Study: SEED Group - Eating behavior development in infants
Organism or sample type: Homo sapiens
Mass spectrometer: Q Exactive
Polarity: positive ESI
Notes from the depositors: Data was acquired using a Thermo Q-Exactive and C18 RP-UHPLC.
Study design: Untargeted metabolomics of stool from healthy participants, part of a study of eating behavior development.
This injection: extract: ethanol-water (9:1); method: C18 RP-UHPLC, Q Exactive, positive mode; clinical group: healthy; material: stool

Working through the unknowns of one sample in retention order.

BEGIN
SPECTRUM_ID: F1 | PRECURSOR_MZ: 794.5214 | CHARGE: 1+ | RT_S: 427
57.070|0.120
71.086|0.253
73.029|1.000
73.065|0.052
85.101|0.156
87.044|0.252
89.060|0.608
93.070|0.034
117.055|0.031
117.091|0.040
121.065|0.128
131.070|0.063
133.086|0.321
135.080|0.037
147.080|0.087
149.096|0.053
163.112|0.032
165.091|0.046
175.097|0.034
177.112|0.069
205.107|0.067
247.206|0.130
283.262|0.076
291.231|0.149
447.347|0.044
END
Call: Ion C40H76NO14+, likely [M+NH4]+ of C40H72O14; structure open. A better scan would help confirm this. (p = 0.71).
Assigned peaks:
m/z 57.070 C4H9+
m/z 71.086 C5H11+
m/z 73.029 C3H5O2+
m/z 73.065 C4H9O+
m/z 85.101 C6H13+
m/z 87.044 C4H7O2+
m/z 89.060 C4H9O2+
m/z 121.065 C8H9O+
m/z 131.070 C6H11O3+
m/z 147.080 C10H11O+
m/z 149.096 C10H13O+
m/z 165.091 C10H13O2+
m/z 177.112 C8H17O4+
m/z 205.107 C9H17O5+
m/z 247.206 C17H27O+
m/z 283.262 C18H35O2+
m/z 291.231 C19H31O2+
Possible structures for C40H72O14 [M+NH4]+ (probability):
CCCCCCCCCc1ccc(OCCOCCOCCOCCOCCOCCOCCOCCOCCOCCOCCOCCC(=O)O)cc1 12%
CCCCCCCCCc1ccc(OCCOCCOCCOCCOCCOCCOCCOCCOCCOCCOCCOCC(=O)OC)cc1 3%
not listed 85%

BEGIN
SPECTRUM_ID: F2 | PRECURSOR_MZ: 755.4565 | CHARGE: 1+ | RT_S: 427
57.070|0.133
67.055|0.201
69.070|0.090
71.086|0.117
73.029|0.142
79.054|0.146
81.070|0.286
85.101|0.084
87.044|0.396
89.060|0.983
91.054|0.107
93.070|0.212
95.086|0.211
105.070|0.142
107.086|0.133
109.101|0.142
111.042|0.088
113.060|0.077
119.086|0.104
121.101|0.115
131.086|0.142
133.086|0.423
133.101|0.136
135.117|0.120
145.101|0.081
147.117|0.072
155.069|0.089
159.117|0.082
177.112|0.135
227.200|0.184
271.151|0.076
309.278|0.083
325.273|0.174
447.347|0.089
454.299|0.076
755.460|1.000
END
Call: Ion C38H68NaO13+, likely [M+Na]+ of C38H68O13; structure open. This ion alone may not settle the call. (p = 0.76).
Assigned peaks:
m/z 57.070 C4H9+
m/z 67.055 C5H7+
m/z 69.070 C5H9+
m/z 71.086 C5H11+
m/z 73.029 C3H5O2+
m/z 79.054 C6H7+
m/z 81.070 C6H9+
m/z 85.101 C6H13+
m/z 87.044 C4H7O2+
m/z 89.060 C4H9O2+
m/z 91.054 C7H7+
m/z 93.070 C7H9+
m/z 95.086 C7H11+
m/z 105.070 C8H9+
m/z 107.086 C8H11+
m/z 109.101 C8H13+
m/z 111.042 C4H8NaO2+
m/z 113.060 C6H9O2+
m/z 119.086 C9H11+
m/z 121.101 C9H13+
m/z 131.086 C10H11+
m/z 135.117 C10H15+
m/z 145.101 C11H13+
m/z 147.117 C11H15+
m/z 155.069 C6H12NaO3+
m/z 159.117 C12H15+
m/z 177.112 C8H17O4+
m/z 227.200 C14H27O2+
m/z 271.151 C12H24NaO5+
m/z 325.273 C20H37O3+
m/z 447.347 C28H47O4+
m/z 755.460 C38H68NaO13+ precursor

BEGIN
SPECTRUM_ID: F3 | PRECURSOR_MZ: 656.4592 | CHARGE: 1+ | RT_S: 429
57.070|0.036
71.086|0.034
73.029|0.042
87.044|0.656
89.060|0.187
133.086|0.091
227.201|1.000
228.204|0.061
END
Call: [M+NH4]+ of C32H62O12; probably CCCCCCCCCCCC(=O)OCCOCCOCCOCCOCCOCCOCCOCCOCCOC(C)=O or a near isomer. (p = 0.71).
Assigned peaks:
m/z 73.029 C3H5O2+
m/z 87.044 C4H7O2+
m/z 89.060 C4H9O2+
m/z 227.201 C14H27O2+
Possible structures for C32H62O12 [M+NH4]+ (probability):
CCCCCCCCCCCC(=O)OCCOCCOCCOCCOCCOCCOCCOCCOCCOC(C)=O 71%
not listed 29%

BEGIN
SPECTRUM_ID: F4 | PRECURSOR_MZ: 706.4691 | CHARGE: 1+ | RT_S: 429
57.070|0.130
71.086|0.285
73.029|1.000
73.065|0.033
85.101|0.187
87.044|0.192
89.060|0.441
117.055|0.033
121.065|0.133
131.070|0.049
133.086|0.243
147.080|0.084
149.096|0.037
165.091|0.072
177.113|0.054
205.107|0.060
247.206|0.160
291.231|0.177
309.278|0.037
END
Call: Ion C36H68NO12+, likely [M+NH4]+ of C36H64O12; structure open. A better scan would help confirm this. (p = 0.78).
Assigned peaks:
m/z 57.070 C4H9+
m/z 71.086 C5H11+
m/z 73.029 C3H5O2+
m/z 85.101 C6H13+
m/z 87.044 C4H7O2+
m/z 89.060 C4H9O2+
m/z 121.065 C8H9O+
m/z 131.070 C6H11O3+
m/z 147.080 C10H11O+
m/z 165.091 C10H13O2+
m/z 177.113 C8H17O4+
m/z 205.107 C9H17O5+
m/z 247.206 C17H27O+
m/z 291.231 C19H31O2+
Possible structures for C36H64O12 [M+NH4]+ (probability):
CCCCCCCCCc1ccc(OCCOCCOCCOCCOCCOCCOCCOCCOCCOCCOC=O)cc1 (in silico) 11%
CCCCCCCCCc1ccc(OCCOCCOCCOCCOCCOCCOCCOCCOCCOCC(=O)OC)cc1 6%
CCCCCCCCCc1ccc(OCCOCCOCCOCCOCCOCCOCCOCCOCCOCCC(=O)O)cc1 5%
not listed 78%

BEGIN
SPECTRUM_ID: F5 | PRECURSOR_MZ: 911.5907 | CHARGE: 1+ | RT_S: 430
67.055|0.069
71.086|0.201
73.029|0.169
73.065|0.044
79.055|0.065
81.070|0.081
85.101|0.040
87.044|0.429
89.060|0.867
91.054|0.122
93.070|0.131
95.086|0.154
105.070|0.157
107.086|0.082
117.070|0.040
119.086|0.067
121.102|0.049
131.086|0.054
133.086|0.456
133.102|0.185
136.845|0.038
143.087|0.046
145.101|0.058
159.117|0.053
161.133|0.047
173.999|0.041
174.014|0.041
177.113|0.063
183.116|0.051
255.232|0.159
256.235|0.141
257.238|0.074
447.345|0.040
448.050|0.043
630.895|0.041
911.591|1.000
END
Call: [M+Na]+ of C44H88O17; probably CCCCCCCCCCCCCC(=O)OCCOCCOCCOCCOCCOCCOCCOCCOCCOCCOCCOCCOCCOCCOCCO or a near isomer. Likely class: Fatty Acyls. This ion alone may not settle the call. (p = 0.73).
Assigned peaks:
m/z 67.055 C5H7+
m/z 71.086 C5H11+
m/z 73.029 C3H5O2+
m/z 73.065 C4H9O+
m/z 79.055 C6H7+
m/z 81.070 C6H9+
m/z 85.101 C6H13+
m/z 87.044 C4H7O2+
m/z 89.060 C4H9O2+
m/z 91.054 C7H7+
m/z 93.070 C7H9+
m/z 95.086 C7H11+
m/z 105.070 C8H9+
m/z 107.086 C8H11+
m/z 117.070 C9H9+
m/z 119.086 C9H11+
m/z 131.086 C10H11+
m/z 145.101 C11H13+
m/z 159.117 C12H15+
m/z 161.133 C12H17+
m/z 177.113 C8H17O4+
m/z 183.116 C14H15+
m/z 255.232 C16H31O2+
m/z 911.591 C44H88NaO17+ precursor

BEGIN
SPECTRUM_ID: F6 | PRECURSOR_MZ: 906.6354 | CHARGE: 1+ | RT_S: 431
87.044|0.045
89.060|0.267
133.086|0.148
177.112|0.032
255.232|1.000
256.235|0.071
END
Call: [M+NH4]+ of C44H88O17; probably CCCCCCCCCCCCCC(=O)OCCOCCOCCOCCOCCOCCOCCOCCOCCOCCOCCOCCOCCOCCOCCO or a near isomer. Likely class: Fatty Acyls. (p = 0.77).
Assigned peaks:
m/z 87.044 C4H7O2+
m/z 89.060 C4H9O2+
m/z 255.232 C16H31O2+
Possible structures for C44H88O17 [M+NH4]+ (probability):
CCCCCCCCCCCCCC(=O)OCCOCCOCCOCCOCCOCCOCCOCCOCCOCCOCCOCCOCCOCCOCCO 77%
not listed 23%

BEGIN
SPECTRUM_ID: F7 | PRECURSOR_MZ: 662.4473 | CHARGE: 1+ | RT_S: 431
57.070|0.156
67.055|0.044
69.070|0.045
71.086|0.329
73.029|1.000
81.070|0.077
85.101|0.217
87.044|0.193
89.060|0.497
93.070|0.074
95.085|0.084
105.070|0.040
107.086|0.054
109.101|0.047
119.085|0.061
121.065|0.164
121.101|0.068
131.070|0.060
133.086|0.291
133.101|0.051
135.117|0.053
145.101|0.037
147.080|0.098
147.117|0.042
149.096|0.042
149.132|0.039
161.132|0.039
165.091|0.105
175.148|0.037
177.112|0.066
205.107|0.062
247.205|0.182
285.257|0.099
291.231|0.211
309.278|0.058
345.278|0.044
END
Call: Ion C34H64NO11+, likely [M+NH4]+ of C34H60O11; structure open. (p = 0.81).
Assigned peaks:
m/z 57.070 C4H9+
m/z 67.055 C5H7+
m/z 69.070 C5H9+
m/z 71.086 C5H11+
m/z 73.029 C3H5O2+
m/z 81.070 C6H9+
m/z 85.101 C6H13+
m/z 87.044 C4H7O2+
m/z 89.060 C4H9O2+
m/z 93.070 C7H9+
m/z 95.085 C7H11+
m/z 105.070 C8H9+
m/z 107.086 C8H11+
m/z 109.101 C8H13+
m/z 119.085 C9H11+
m/z 121.065 C8H9O+
m/z 121.101 C9H13+
m/z 131.070 C6H11O3+
m/z 135.117 C10H15+
m/z 147.080 C10H11O+
m/z 147.117 C11H15+
m/z 149.096 C10H13O+
m/z 165.091 C10H13O2+
m/z 177.112 C8H17O4+
m/z 205.107 C9H17O5+
m/z 247.205 C17H27O+
m/z 285.257 C21H33+
m/z 291.231 C19H31O2+
m/z 309.278 C20H37O2+
m/z 345.278 C23H37O2+

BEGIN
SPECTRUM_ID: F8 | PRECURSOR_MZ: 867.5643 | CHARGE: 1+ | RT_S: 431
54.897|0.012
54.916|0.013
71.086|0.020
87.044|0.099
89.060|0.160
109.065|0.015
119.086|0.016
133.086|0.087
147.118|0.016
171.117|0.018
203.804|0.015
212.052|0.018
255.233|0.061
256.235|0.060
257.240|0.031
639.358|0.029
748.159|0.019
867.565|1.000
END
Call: [M+Na]+ of C42H84O16; a weak lead is CCCCCCCCCCCCCC(=O)OCCOCCOCCOCCOCCOCCOCCOCCOCCOCCOCCOCCOCCOCCO or something close to it. This ion alone may not settle the call. (p = 0.56).
Assigned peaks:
m/z 71.086 C5H11+
m/z 87.044 C4H7O2+
m/z 89.060 C4H9O2+
m/z 109.065 C7H9O+
m/z 119.086 C9H11+
m/z 171.117 C13H15+
m/z 255.233 C16H31O2+
m/z 639.358 C28H56NaO14+
m/z 867.565 C42H84NaO16+ precursor

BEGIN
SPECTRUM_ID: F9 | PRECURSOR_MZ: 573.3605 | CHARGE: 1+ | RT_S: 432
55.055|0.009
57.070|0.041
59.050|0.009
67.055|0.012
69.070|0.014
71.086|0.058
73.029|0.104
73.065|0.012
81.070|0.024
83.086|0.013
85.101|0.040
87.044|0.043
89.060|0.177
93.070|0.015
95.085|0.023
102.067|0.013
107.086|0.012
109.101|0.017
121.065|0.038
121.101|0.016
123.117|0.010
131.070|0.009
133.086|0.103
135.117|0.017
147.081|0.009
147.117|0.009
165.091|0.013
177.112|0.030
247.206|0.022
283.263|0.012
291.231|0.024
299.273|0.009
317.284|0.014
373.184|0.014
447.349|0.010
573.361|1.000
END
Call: Ion C28H54NaO10+, likely [M+Na]+ of C28H54O10; structure open. (p = 0.84).
Assigned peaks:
m/z 55.055 C4H7+
m/z 57.070 C4H9+
m/z 59.050 C3H7O+
m/z 67.055 C5H7+
m/z 69.070 C5H9+
m/z 71.086 C5H11+
m/z 73.029 C3H5O2+
m/z 73.065 C4H9O+
m/z 81.070 C6H9+
m/z 83.086 C6H11+
m/z 85.101 C6H13+
m/z 87.044 C4H7O2+
m/z 89.060 C4H9O2+
m/z 93.070 C7H9+
m/z 95.085 C7H11+
m/z 107.086 C8H11+
m/z 109.101 C8H13+
m/z 121.065 C8H9O+
m/z 121.101 C9H13+
m/z 123.117 C9H15+
m/z 131.070 C6H11O3+
m/z 135.117 C10H15+
m/z 147.081 C10H11O+
m/z 147.117 C11H15+
m/z 165.091 C10H13O2+
m/z 177.112 C8H17O4+
m/z 247.206 C17H27O+
m/z 283.263 C18H35O2+
m/z 299.273 C22H35+
m/z 373.184 C16H30NaO8+
m/z 573.361 C28H54NaO10+ precursor

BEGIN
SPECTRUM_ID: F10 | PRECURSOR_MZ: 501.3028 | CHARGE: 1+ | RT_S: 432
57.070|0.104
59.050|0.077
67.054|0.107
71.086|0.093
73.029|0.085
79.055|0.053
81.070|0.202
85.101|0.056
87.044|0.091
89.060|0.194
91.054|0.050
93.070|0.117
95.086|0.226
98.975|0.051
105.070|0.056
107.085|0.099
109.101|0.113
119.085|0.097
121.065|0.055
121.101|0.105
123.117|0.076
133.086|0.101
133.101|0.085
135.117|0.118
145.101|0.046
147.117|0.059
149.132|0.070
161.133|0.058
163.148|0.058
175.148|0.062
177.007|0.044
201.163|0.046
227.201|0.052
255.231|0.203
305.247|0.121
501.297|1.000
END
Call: By mass alone: 163.148 C12H19+, 161.133 C12H17+, 149.132 C11H17+, 147.117 C11H15+, 145.101 C11H13+, 135.117 C10H15+, 123.117 C9H15+, 121.101 C9H13+, 121.065 C8H9O+, 119.085 C9H11+, 109.101 C8H13+, 107.085 C8H11+, 105.070 C8H9+, 95.086 C7H11+, 93.070 C7H9+, 91.054 C7H7+, 89.060 C4H9O2+, 87.044 C4H7O2+, 85.101 C6H13+, 81.070 C6H9+, 79.055 C6H7+, 73.029 C3H5O2+, 71.086 C5H11+, 67.054 C5H7+, 59.050 C3H7O+, 57.070 C4H9+. Ranked ion formulas (unconfirmed): C26H45O9+ 0.11; C24H46NaO9+ 0.09.

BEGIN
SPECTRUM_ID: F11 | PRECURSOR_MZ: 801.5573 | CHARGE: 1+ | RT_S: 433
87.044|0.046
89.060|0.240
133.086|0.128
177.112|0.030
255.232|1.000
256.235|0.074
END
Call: [M+H]+ of C40H80O15; probably CCCCCCCCCCCCCC(=O)OCCOCCOCCOCCOCCOCCOCCOCCOCCOCCOCCOCCOCCO or a near isomer. (p = 0.75).
Assigned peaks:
m/z 87.044 C4H7O2+
m/z 89.060 C4H9O2+
m/z 255.232 C16H31O2+
Possible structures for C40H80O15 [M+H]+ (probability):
CCCCCCCCCCCCCC(=O)OCCOCCOCCOCCOCCOCCOCCOCCOCCOCCOCCOCCOCCO 75%
not listed 25%

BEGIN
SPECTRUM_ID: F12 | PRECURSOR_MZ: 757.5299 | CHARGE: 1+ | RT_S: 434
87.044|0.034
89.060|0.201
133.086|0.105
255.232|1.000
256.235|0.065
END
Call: [M+H]+ of C38H76O14; probably CCCCCCCCCCCCCC(=O)OCCOCCOCCOCCOCCOCCOCCOCCOCCOCCOCCOCCO or a near isomer. (p = 0.73).
Assigned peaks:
m/z 89.060 C4H9O2+
m/z 255.232 C16H31O2+
Possible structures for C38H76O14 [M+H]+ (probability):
CCCCCCCCCCCCCC(=O)OCCOCCOCCOCCOCCOCCOCCOCCOCCOCCOCCOCCO 73%
not listed 27%

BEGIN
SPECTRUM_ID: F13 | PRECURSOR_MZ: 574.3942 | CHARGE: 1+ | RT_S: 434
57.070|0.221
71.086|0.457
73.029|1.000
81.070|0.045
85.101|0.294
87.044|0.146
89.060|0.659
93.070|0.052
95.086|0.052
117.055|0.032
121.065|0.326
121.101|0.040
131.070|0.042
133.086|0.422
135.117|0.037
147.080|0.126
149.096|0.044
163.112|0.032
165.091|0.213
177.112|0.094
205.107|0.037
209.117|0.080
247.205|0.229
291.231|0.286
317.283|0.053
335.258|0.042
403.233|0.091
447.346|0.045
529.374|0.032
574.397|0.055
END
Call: [M+NH4]+ of C30H52O9; a weak lead is CCCCCCCCCc1ccc(OCCOCCOCCOCCOCCOCCOCCC(=O)O)cc1 or something close to it. (p = 0.52).
Assigned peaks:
m/z 57.070 C4H9+
m/z 71.086 C5H11+
m/z 73.029 C3H5O2+
m/z 81.070 C6H9+
m/z 85.101 C6H13+
m/z 87.044 C4H7O2+
m/z 89.060 C4H9O2+
m/z 93.070 C7H9+
m/z 95.086 C7H11+
m/z 121.065 C8H9O+
m/z 131.070 C6H11O3+
m/z 147.080 C10H11O+
m/z 149.096 C10H13O+
m/z 165.091 C10H13O2+
m/z 177.112 C8H17O4+
m/z 209.117 C12H17O3+
m/z 247.205 C17H27O+
m/z 291.231 C19H31O2+
m/z 317.283 C22H37O+
m/z 335.258 C21H35O3+
m/z 403.233 C20H35O8+ (C10H21NO lost)
m/z 447.346 C28H47O4+ (C2H9NO5 lost)
m/z 574.397 C30H56NO9+ precursor
Possible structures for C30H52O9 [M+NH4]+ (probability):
CCCCCCCCCc1ccc(OCCOCCOCCOCCOCCOCCOCCC(=O)O)cc1 21%
CCCCCCCCCc1ccc(OCCOCCOCCOCCOCCOCCOCCOC=O)cc1 (in silico) 5%
not listed 74%

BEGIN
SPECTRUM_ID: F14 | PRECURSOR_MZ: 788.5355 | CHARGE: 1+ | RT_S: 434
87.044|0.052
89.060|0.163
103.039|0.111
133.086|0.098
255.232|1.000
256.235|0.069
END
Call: Ion C38H78NO15+, likely [M+NH4]+ of C38H74O15; structure open. (p = 0.89).
Assigned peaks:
m/z 87.044 C4H7O2+
m/z 89.060 C4H9O2+
m/z 103.039 C4H7O3+
m/z 255.232 C16H31O2+
Possible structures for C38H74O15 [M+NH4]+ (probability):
CCCCCCCCCCCCCC(=O)OCCOCCOCCOCCOCCOCCOCCOCCOCCOCCOCCOCC(=O)O (in silico) 19%
not listed 81%

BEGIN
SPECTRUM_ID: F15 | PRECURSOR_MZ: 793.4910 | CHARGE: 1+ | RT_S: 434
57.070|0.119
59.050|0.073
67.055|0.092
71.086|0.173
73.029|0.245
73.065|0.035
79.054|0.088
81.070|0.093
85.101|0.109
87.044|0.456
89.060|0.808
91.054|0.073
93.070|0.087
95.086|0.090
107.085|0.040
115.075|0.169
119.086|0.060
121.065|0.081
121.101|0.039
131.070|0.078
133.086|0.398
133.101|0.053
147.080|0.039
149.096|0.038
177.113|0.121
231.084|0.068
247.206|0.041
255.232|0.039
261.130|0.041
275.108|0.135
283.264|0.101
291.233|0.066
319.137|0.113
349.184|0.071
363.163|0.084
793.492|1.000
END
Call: Ion C38H74NaO15+, likely [M+Na]+ of C38H74O15; structure open. This ion alone may not settle the call. (p = 0.83).
Assigned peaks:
m/z 57.070 C4H9+
m/z 59.050 C3H7O+
m/z 67.055 C5H7+
m/z 71.086 C5H11+
m/z 73.029 C3H5O2+
m/z 73.065 C4H9O+
m/z 79.054 C6H7+
m/z 81.070 C6H9+
m/z 85.101 C6H13+
m/z 87.044 C4H7O2+
m/z 89.060 C4H9O2+
m/z 91.054 C7H7+
m/z 93.070 C7H9+
m/z 95.086 C7H11+
m/z 107.085 C8H11+
m/z 115.075 C6H11O2+
m/z 119.086 C9H11+
m/z 121.065 C8H9O+
m/z 121.101 C9H13+
m/z 131.070 C6H11O3+
m/z 147.080 C10H11O+
m/z 149.096 C10H13O+
m/z 177.113 C8H17O4+
m/z 231.084 C8H16NaO6+
m/z 247.206 C17H27O+
m/z 255.232 C16H31O2+
m/z 261.130 C10H22NaO6+
m/z 283.264 C18H35O2+
m/z 291.233 C19H31O2+
m/z 319.137 C12H24NaO8+
m/z 793.492 C38H74NaO15+ precursor

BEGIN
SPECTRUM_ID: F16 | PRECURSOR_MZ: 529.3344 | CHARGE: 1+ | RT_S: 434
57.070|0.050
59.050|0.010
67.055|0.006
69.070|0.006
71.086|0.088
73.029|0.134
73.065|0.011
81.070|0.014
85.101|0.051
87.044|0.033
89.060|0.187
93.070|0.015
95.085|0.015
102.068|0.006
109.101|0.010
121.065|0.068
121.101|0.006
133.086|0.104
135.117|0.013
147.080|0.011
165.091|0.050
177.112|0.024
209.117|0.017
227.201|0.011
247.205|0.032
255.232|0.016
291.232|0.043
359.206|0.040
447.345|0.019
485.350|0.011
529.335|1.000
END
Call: Ion C26H50NaO9+, likely [M+Na]+ of C26H50O9; structure open. A better scan would help confirm this. (p = 0.71).
Assigned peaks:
m/z 57.070 C4H9+
m/z 59.050 C3H7O+
m/z 71.086 C5H11+
m/z 73.029 C3H5O2+
m/z 73.065 C4H9O+
m/z 81.070 C6H9+
m/z 85.101 C6H13+
m/z 87.044 C4H7O2+
m/z 89.060 C4H9O2+
m/z 93.070 C7H9+
m/z 95.085 C7H11+
m/z 109.101 C8H13+
m/z 121.065 C8H9O+
m/z 135.117 C10H15+
m/z 147.080 C10H11O+
m/z 165.091 C10H13O2+
m/z 177.112 C8H17O4+
m/z 209.117 C12H17O3+
m/z 227.201 C14H27O2+
m/z 247.205 C17H27O+
m/z 255.232 C16H31O2+
m/z 359.206 C18H31O7+ (C8H19NaO2 lost)
m/z 529.335 C26H50NaO9+ precursor
